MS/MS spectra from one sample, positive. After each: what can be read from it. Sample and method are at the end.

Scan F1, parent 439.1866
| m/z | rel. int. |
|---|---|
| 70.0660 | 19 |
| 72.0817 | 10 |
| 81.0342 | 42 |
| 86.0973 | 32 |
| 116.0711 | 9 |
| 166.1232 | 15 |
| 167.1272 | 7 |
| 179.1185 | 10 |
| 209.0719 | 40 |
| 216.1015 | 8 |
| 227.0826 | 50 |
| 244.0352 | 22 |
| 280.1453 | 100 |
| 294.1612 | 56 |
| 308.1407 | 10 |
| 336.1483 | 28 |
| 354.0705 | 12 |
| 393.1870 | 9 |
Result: Fragments with one fitting formula: 166.1232 C10H16NO+, 116.0711 C5H10NO2+, 86.0973 C5H12N+, 81.0342 C5H5O+, 70.0660 C4H8N+. Commonly read as 86.0973 (leucine or isoleucine immonium), 70.0660 (proline immonium), though other structures fit. tR 575 s.

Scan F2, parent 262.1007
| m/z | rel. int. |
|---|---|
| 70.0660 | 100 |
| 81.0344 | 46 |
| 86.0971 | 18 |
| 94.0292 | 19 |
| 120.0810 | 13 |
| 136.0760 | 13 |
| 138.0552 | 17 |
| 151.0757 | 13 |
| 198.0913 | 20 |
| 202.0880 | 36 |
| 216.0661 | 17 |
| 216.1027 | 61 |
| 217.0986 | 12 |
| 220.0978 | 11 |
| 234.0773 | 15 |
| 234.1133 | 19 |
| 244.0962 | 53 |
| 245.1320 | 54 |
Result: Fragments with one fitting formula: 136.0760 C8H10NO+, 120.0810 C8H10N+, 94.0292 C5H4NO+, 81.0344 C5H5O+. tR 575 s.

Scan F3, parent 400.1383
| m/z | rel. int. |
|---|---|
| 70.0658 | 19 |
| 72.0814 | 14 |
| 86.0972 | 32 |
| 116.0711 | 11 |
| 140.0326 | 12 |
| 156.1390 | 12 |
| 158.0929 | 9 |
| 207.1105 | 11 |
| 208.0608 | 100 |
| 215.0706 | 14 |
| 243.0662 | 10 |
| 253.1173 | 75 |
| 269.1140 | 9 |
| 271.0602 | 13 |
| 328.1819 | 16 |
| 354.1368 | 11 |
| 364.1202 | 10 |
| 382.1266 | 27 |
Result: Candidate ion formulas, none certain: C21H22NO7+ (score 0.84, explains 74%); C13H26N3O9S+ (score 0.12, explains 85%). If right, neutral C21H21NO7, [M+H]+. Under C21H22NO7+: peaks explained: 364.1202 C21H18NO5+, 243.0662 C14H11O4+, 215.0706 C13H11O3+, 208.0608 C10H10NO4+, 116.0711 C5H10NO2+, 86.0972 C5H12N+, 72.0814 C4H10N+, 70.0658 C4H8N+. tR 575 s.

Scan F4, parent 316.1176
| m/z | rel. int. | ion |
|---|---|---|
| 81.0341 | 7 | C5H5O+ |
| 86.0973 | 23 | C5H12N+ |
| 91.0549 | 32 | C7H7+ |
| 120.0813 | 44 | C8H10N+ |
| 131.0494 | 7 | C9H7O+ |
| 132.1025 | 9 |  |
| 151.0394 | 10 | C8H7O3+ |
| 158.1179 | 35 |  |
| 159.0809 | 13 | C11H11O+ |
| 160.0847 | 12 |  |
| 168.0660 | 7 | C8H10NO3+ |
| 228.0358 | 13 |  |
| 270.1122 | 40 |  |
| 271.0952 | 12 |  |
| 298.0736 | 8 |  |
| 298.1094 | 14 | C17H16NO4+ loss of H2O |
| 301.0719 | 8 |  |
| 316.1186 | 100 | C17H18NO5+ (precursor) |
Result: Likely formula C17H17NO5 ([M+H]+, ion C17H18NO5+). tR 575 s.

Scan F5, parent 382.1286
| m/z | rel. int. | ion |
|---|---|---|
| 70.0659 | 8 | C4H8N+ |
| 72.0816 | 9 | C4H10N+ |
| 81.0340 | 10 | C5H5O+ |
| 86.0973 | 16 | C5H12N+ |
| 147.0443 | 9 | C9H7O2+ |
| 194.0810 | 11 |  |
| 207.1498 | 10 |  |
| 215.0699 | 16 |  |
| 216.1032 | 8 | C13H14NO2+ |
| 223.1815 | 8 |  |
| 294.1140 | 36 | C18H16NO3+ loss of C3H4O3 |
| 297.1399 | 17 |  |
| 315.1507 | 100 |  |
| 318.1104 | 8 |  |
| 336.1249 | 23 | C20H18NO4+ loss of CH2O2 |
| 340.1193 | 63 | C19H18NO5+ loss of C2H2O |
| 364.1188 | 20 | C21H18NO5+ loss of H2O |
| 382.1307 | 76 | C21H20NO6+ (precursor) |
Result: Ion formula C21H20NO6+; adduct and structure open. tR 575 s.

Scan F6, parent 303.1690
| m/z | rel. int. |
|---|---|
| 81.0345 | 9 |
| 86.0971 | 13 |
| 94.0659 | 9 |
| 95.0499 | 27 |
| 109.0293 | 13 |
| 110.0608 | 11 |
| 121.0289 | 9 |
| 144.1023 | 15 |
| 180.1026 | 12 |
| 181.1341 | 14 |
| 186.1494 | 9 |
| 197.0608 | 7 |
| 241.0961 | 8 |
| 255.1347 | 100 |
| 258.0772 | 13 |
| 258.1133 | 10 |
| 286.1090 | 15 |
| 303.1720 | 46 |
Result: Precursor loses C2H7N to 258.1133. Fragments with one fitting formula: 144.1023 C7H14NO2+, 110.0608 C6H8NO+, 109.0293 C6H5O2+, 95.0499 C6H7O+, 94.0659 C6H8N+, 86.0971 C5H12N+. tR 575 s.

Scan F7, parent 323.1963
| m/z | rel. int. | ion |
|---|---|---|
| 69.0707 | 6 | C5H9+ |
| 81.0341 | 4 | C5H5O+ |
| 86.0972 | 16 | C5H12N+ |
| 96.0452 | 32 | C5H6NO+ |
| 125.0601 | 3 | C7H9O2+ |
| 132.1026 | 13 | C6H14NO2+ |
| 140.1075 | 3 | C8H14NO+ |
| 164.1069 | 4 | C10H14NO+ |
| 168.0809 | 4 | C12H10N+ |
| 175.0761 | 4 | C11H11O2+ |
| 179.1188 | 10 | C10H15N2O+ |
| 203.0710 | 19 |  |
| 217.0869 | 3 |  |
| 277.1919 | 3 | C16H25N2O2+ loss of CH2O2 |
| 295.1019 | 3 |  |
| 306.0768 | 4 |  |
| 306.2077 | 6 |  |
| 323.1971 | 100 | C17H27N2O4+ (precursor) |
Result: Best ion formula, uncertain: C17H27N2O4+. tR 576 s.

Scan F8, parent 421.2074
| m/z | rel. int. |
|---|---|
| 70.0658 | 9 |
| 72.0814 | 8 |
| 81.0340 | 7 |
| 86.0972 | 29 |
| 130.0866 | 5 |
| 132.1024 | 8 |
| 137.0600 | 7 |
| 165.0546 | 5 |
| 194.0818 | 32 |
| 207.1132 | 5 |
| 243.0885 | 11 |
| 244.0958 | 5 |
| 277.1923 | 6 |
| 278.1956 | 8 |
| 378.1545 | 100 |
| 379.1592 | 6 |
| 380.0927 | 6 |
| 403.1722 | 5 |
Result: Fragments with one fitting formula: 132.1024 C6H14NO2+, 130.0866 C6H12NO2+, 86.0972 C5H12N+, 81.0340 C5H5O+, 72.0814 C4H10N+, 70.0658 C4H8N+. Commonly read as 86.0972 (leucine or isoleucine immonium), though other structures fit. tR 576 s.

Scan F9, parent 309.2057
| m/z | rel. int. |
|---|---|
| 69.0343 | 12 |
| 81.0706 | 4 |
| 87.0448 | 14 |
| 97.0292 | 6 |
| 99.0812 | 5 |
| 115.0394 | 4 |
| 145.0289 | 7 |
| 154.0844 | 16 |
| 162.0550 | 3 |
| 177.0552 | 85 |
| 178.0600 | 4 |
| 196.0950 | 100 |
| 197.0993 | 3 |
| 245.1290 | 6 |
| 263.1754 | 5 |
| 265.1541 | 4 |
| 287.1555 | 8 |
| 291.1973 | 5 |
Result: Fragments with one fitting formula: 99.0812 C6H11O+, 97.0292 C5H5O2+, 87.0448 C4H7O2+, 69.0343 C4H5O+. tR 576 s.

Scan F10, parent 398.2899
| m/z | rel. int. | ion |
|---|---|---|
| 70.0660 | 20 | C4H8N+ |
| 72.0814 | 5 | C4H10N+ |
| 74.0608 | 3 | C3H8NO+ |
| 81.0342 | 4 | C5H5O+ |
| 86.0970 | 10 | C5H12N+ |
| 96.0813 | 3 | C6H10N+ |
| 137.0607 | 4 | C8H9O2+ |
| 152.1069 | 3 | C9H14NO+ |
| 156.1383 | 4 | C9H18NO+ |
| 176.0948 | 3 |  |
| 237.1245 | 3 |  |
| 239.1398 | 5 |  |
| 248.1649 | 5 |  |
| 254.0809 | 3 |  |
| 268.1910 | 6 | C15H26NO3+ |
| 362.2671 | 3 |  |
| 380.2794 | 6 |  |
| 398.2919 | 100 | C22H40NO5+ (precursor) |
Result: Ion formula C22H40NO5+; adduct and structure open. This scan alone may not settle the call. tR 576 s.

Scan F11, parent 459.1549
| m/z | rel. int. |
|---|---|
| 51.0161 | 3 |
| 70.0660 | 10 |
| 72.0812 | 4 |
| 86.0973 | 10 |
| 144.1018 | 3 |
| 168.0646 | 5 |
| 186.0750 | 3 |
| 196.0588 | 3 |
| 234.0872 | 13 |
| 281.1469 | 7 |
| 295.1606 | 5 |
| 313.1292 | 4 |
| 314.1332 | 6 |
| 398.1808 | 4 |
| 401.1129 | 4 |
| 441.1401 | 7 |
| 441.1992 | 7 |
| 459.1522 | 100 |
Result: Fragments with one fitting formula: 86.0973 C5H12N+, 72.0812 C4H10N+, 70.0660 C4H8N+. Commonly read as 86.0973 (leucine or isoleucine immonium), 70.0660 (proline immonium), though other structures fit. tR 577 s.

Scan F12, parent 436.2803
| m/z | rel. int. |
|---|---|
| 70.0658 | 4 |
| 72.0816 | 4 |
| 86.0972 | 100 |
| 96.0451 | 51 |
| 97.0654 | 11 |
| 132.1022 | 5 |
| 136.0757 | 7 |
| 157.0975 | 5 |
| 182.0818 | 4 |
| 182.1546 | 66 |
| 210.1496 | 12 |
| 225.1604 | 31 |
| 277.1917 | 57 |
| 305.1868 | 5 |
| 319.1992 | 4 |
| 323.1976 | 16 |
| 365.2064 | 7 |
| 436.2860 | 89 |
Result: Candidate ion formulas, none certain: C23H38N3O5+ (score 0.66, explains 90%). If right, neutral C23H37N3O5, [M+H]+. Under C23H38N3O5+: main product ions: 323.1976 C17H27N2O4+, 305.1868 C17H25N2O3+, 277.1917 C16H25N2O2+, 225.1604 C12H21N2O2+, 210.1496 C12H20NO2+, 182.1546 C11H20NO+, 157.0975 C7H13N2O2+, 136.0757 C8H10NO+, 132.1022 C6H14NO2+, 97.0654 C6H9O+, 96.0451 C5H6NO+, 86.0972 C5H12N+, 72.0816 C4H10N+, 70.0658 C4H8N+. tR 577 s.

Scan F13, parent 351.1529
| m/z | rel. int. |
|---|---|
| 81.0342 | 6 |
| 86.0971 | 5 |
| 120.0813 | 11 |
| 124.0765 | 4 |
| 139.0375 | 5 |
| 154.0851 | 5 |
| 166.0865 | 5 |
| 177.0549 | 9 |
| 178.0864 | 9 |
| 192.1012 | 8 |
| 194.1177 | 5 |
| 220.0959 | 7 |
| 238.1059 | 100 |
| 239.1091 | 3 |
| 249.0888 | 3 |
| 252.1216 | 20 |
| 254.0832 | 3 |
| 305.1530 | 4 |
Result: Fragments with one fitting formula: 120.0813 C8H10N+, 81.0342 C5H5O+. tR 577 s.

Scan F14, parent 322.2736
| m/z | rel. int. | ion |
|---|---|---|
| 70.0663 | 3 |  |
| 81.0346 | 2 |  |
| 86.0975 | 3 |  |
| 96.0454 | 4 |  |
| 109.0292 | 2 |  |
| 203.0710 | 10 |  |
| 217.0875 | 3 |  |
| 276.1240 | 3 |  |
| 286.2536 | 3 |  |
| 304.2646 | 100 | C20H34NO+ loss of H2O |
| 305.2676 | 8 |  |
| 322.2751 | 58 | C20H36NO2+ (precursor) |
Result: Likely formula C20H35NO2 ([M+H]+, ion C20H36NO2+). tR 577 s.

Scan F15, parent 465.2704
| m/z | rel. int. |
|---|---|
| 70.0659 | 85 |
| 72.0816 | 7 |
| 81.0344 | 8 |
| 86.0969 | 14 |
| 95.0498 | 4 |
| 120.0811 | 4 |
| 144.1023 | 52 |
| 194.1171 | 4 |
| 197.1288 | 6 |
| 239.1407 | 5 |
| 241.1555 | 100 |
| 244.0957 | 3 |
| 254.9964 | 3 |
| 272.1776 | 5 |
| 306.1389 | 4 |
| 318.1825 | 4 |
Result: Fragments with one fitting formula: 144.1023 C7H14NO2+, 86.0969 C5H12N+, 81.0344 C5H5O+, 72.0816 C4H10N+, 70.0659 C4H8N+. Commonly read as 70.0659 (proline immonium), though other structures fit. Candidate ion formulas, none certain: C23H37N4O6+ (score 0.37, explains 93%). tR 577 s.

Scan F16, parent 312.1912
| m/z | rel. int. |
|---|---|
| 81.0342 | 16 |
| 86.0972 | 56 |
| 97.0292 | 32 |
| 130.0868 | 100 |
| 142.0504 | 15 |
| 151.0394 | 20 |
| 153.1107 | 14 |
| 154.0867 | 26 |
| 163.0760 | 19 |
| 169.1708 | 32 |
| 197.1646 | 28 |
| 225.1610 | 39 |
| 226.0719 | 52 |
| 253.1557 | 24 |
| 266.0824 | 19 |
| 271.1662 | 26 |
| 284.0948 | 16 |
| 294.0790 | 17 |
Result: Fragments with one fitting formula: 169.1708 C10H21N2+, 154.0867 C8H12NO2+, 142.0504 C6H8NO3+, 130.0868 C6H12NO2+, 97.0292 C5H5O2+, 86.0972 C5H12N+, 81.0342 C5H5O+. Commonly read as 86.0972 (leucine or isoleucine immonium), though other structures fit. tR 578 s.

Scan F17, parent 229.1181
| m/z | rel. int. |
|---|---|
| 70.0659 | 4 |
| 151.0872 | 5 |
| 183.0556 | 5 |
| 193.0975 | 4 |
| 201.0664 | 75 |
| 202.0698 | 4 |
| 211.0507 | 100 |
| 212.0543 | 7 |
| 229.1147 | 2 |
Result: Ion formula C10H17N2O4+; adduct and structure open. This scan alone may not settle the call. tR 578 s.

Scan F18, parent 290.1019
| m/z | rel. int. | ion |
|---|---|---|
| 81.0342 | 11 | C5H5O+ |
| 86.0608 | 34 | C4H8NO+ |
| 86.0970 | 14 |  |
| 159.0809 | 98 | C11H11O+ |
| 176.0698 | 11 |  |
| 187.0759 | 52 | C12H11O2+ |
| 204.1028 | 13 | C12H14NO2+ loss of C3H2O3 |
| 216.1022 | 25 | C13H14NO2+ loss of C2H2O3 |
| 226.0870 | 35 | C14H12NO2+ loss of CH2O2 + H2O |
| 228.1019 | 14 |  |
| 230.0824 | 13 | C13H12NO3+ loss of C2H4O2 |
| 244.0973 | 54 | C14H14NO3+ loss of CH2O2 |
| 244.1331 | 43 |  |
| 246.1127 | 14 | C14H16NO3+ loss of CO2 |
| 262.1075 | 15 |  |
| 272.0924 | 100 | C15H14NO4+ loss of H2O |
| 272.1288 | 88 |  |
| 290.1034 | 95 | C15H16NO5+ (precursor) |
Result: Likely formula C15H15NO5 ([M+H]+, ion C15H16NO5+). tR 578 s.
Structure candidates for C15H15NO5 [M+H]+, most likely first: 0.12 O=C(O)C=CC=CC(=O)NC(Cc1ccccc1)C(=O)O (in silico); 0.09 Actiketal, Cc1cc(C)c2c(c1)C(=O)C(O)(C1CC(=O)N=C(O)C1)O2; 0.04 O=C(NC(Cc1ccccc1)C(=O)O)c1ccc(CO)o1 (in silico); 0.75 something else

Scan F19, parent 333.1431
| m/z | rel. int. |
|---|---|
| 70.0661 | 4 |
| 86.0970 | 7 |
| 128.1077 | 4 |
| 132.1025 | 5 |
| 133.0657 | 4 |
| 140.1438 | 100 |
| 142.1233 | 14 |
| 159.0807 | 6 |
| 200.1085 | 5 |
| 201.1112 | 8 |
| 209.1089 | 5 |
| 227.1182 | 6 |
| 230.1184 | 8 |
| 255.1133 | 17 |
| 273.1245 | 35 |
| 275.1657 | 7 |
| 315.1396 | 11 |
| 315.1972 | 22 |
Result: Precursor loses C2H4O2 to 273.1245. Fragments with one fitting formula: 159.0807 C11H11O+, 142.1233 C8H16NO+, 140.1438 C9H18N+, 86.0970 C5H12N+. tR 578 s.

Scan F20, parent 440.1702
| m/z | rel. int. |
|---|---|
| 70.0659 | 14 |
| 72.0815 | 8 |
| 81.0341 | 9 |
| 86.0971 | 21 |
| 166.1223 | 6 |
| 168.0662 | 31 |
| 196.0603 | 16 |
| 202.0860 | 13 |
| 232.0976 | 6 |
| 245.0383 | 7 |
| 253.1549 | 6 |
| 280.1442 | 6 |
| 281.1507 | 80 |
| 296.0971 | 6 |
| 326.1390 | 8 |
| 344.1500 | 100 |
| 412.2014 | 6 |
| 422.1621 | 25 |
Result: Precursor loses H2O to 422.1621. Fragments with one fitting formula: 168.0662 C8H10NO3+, 86.0971 C5H12N+, 81.0341 C5H5O+, 72.0815 C4H10N+, 70.0659 C4H8N+. Commonly read as 86.0971 (leucine or isoleucine immonium), though other structures fit. tR 578 s.

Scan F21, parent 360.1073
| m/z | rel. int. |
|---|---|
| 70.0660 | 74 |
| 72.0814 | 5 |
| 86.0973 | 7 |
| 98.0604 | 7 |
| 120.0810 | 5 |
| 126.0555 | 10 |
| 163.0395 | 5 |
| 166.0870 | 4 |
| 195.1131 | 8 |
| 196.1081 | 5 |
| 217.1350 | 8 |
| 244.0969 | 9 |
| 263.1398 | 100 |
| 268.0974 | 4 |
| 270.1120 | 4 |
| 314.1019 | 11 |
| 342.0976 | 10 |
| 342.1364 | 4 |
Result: Precursor loses H2O to 342.0976. Fragments with one fitting formula: 126.0555 C6H8NO2+, 98.0604 C5H8NO+, 86.0973 C5H12N+, 72.0814 C4H10N+, 70.0660 C4H8N+. Commonly read as 70.0660 (proline immonium), though other structures fit. tR 578 s.

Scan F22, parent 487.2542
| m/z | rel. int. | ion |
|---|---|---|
| 57.0200 | 2 |  |
| 70.0659 | 24 | C4H8N+ |
| 72.0813 | 4 | C4H10N+ |
| 81.0340 | 4 | C5H5O+ |
| 86.0973 | 22 | C5H12N+ |
| 110.0710 | 3 | C5H8N3+ |
| 116.0712 | 67 | C5H10NO2+ |
| 120.0813 | 67 | C8H10N+ |
| 137.0606 | 3 |  |
| 181.0977 | 3 | C9H13N2O2+ |
| 197.1287 | 4 | C10H17N2O2+ |
| 218.1236 | 2 |  |
| 225.1250 | 3 | C11H17N2O3+ |
| 226.9450 | 2 |  |
| 257.0561 | 4 | C13H9N2O4+ |
| 263.1382 | 15 |  |
| 312.0973 | 7 |  |
| 487.2574 | 100 | C25H35N4O6+ (precursor) |
Result: Likely formula C25H34N4O6 ([M+H]+, ion C25H35N4O6+). tR 578 s.

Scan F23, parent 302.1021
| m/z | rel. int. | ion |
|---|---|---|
| 69.0707 | 20 | C5H9+ |
| 70.0657 | 10 | C4H8N+ |
| 86.0971 | 12 |  |
| 94.0659 | 11 | C6H8N+ |
| 186.0919 | 15 | C12H12NO+ |
| 192.0666 | 15 | C10H10NO3+ |
| 204.0660 | 19 | C11H10NO3+ loss of C5H6O2 |
| 228.0660 | 11 | C13H10NO3+ loss of C3H6O2 |
| 234.0766 | 53 | C12H12NO4+ loss of C4H4O |
| 242.0807 | 10 |  |
| 246.0770 | 100 | C13H12NO4+ loss of C3H4O |
| 255.1333 | 14 |  |
| 256.0971 | 30 | C15H14NO3+ loss of CH2O2 |
| 260.1282 | 44 |  |
| 274.1518 | 16 |  |
| 284.0948 | 17 |  |
| 284.1314 | 22 |  |
| 302.1038 | 51 | C16H16NO5+ (precursor) |
Result: Likely formula C16H15NO5 ([M+H]+, ion C16H16NO5+). tR 578 s.

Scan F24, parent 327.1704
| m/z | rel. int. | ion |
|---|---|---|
| 70.0658 | 9 | C4H8N+ |
| 72.0815 | 7 | C4H10N+ |
| 81.0344 | 13 | C5H5O+ |
| 86.0973 | 26 | C5H12N+ |
| 108.0444 | 9 | C6H6NO+ |
| 130.0653 | 8 | C9H8N+ |
| 151.0394 | 11 | C8H7O3+ |
| 152.1077 | 14 | C9H14NO+ |
| 168.1022 | 11 | C9H14NO2+ |
| 186.1138 | 7 | C9H16NO3+ |
| 213.0665 | 6 | C12H9N2O2+ |
| 224.0708 | 7 | C14H10NO2+ |
| 267.0663 | 7 |  |
| 281.0951 | 13 |  |
| 281.1553 | 8 |  |
| 282.0807 | 8 |  |
| 300.0869 | 6 |  |
| 327.1703 | 100 | C19H23N2O3+ (precursor) |
Result: Best ion formula, uncertain: C19H23N2O3+. tR 578 s.

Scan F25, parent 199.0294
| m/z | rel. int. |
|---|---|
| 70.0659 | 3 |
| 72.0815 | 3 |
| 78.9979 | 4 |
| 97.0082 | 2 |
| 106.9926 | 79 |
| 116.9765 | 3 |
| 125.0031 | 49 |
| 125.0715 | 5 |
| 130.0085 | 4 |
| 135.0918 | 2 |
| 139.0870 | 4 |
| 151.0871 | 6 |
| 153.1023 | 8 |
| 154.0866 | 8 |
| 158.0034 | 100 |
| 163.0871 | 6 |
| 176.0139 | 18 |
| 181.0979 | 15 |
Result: Unknown. tR 579 s.

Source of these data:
Source given for the study: cereal vinegar sediment (food)
Mass spectrometer: Q Exactive HF-X
Sample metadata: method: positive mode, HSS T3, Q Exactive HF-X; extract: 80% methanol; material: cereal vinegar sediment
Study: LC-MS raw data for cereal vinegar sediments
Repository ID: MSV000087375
